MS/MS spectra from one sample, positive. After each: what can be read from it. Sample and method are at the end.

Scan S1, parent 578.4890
strong (>30%): 497.4104 [C32H53N2O2+] 159.1491 [C8H19N2O+] 515.4200 [C32H55N2O3+] 533.4316 [C32H57N2O4+]
medium (5-30%): 86.0971 [C5H12N+] 142.1226 [C8H16NO+] 321.2579 339.2691 441.3872
weak (<5%): 442.2998 120.8405 424.3578 241.1916
Result: Best ion formula, uncertain: C34H64N3O4+. Retention time: 380 s.

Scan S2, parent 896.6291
strong (>30%): 369.2632 [C21H37O5+] 145.0495 [C6H9O4+] 97.0288 [C5H5O2+] 109.0287 [C6H5O2+] 127.0390 [C6H7O3+] 387.2738 [C21H39O6+] 355.2472 [C20H35O5+] 95.0859 [C7H11+] 85.0289 [C4H5O2+] 97.1016 [C7H13+] 81.0704 [C6H9+] 111.1171 [C8H15+]
medium (5-30%): 109.1015 [C8H13+] 81.0340 [C5H5O+] 373.2581 [C20H37O6+] 83.0861 [C6H11+] 123.1170 [C9H15+] 137.1325 [C10H17+] 313.2736 [C19H37O3+] 225.2209 [C15H29O+] 125.1323 [C9H17+] 207.2099 [C15H27+]
Result: Ion C46H90NO15+, likely [M+NH4]+ of C46H86O15; structure open. Retention time: 424 s.

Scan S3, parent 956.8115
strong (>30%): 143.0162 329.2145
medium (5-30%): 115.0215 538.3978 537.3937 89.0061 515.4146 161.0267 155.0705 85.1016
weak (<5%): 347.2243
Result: Small ions: 155.0705 C8H11O3+, 85.1016 C6H13+. No confident formula. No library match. Retention time: 448 s.

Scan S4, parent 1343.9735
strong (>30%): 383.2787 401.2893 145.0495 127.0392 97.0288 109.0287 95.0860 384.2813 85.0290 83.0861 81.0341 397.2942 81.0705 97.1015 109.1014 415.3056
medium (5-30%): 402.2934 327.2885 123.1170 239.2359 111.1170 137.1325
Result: Small ions: 137.1325 C10H17+, 127.0392 C6H7O3+, 123.1170 C9H15+, 111.1170 C8H15+, 109.1014 C8H13+, 109.0287 C6H5O2+, 97.1015 C7H13+, 97.0288 C5H5O2+, 95.0860 C7H11+, 85.0290 C4H5O2+, 83.0861 C6H11+, 81.0705 C6H9+, 81.0341 C5H5O+. No confident formula. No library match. Retention time: 508 s.

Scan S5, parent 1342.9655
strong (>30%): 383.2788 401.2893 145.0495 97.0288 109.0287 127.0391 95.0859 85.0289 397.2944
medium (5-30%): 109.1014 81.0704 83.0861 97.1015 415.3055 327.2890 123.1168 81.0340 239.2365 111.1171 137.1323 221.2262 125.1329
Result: Small ions: 137.1323 C10H17+, 127.0391 C6H7O3+, 125.1329 C9H17+, 123.1168 C9H15+, 111.1171 C8H15+, 109.1014 C8H13+, 109.0287 C6H5O2+, 97.1015 C7H13+, 97.0288 C5H5O2+, 95.0859 C7H11+, 85.0289 C4H5O2+, 83.0861 C6H11+, 81.0704 C6H9+, 81.0340 C5H5O+. No confident formula. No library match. Retention time: 511 s.

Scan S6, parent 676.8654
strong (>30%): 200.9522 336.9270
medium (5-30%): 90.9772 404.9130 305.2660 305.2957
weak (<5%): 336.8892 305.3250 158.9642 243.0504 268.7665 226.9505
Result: Reads as inorganic or metal-containing ion. Retention time: 535 s.

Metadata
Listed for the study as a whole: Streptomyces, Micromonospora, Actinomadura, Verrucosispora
Acquired on: Q Exactive
Run details: strain: PTE-068; medium: medium A1; material: bacterial culture crude extract; extract: ethyl acetate; time: 7 days; method: Q Exactive, C18, positive mode
Study: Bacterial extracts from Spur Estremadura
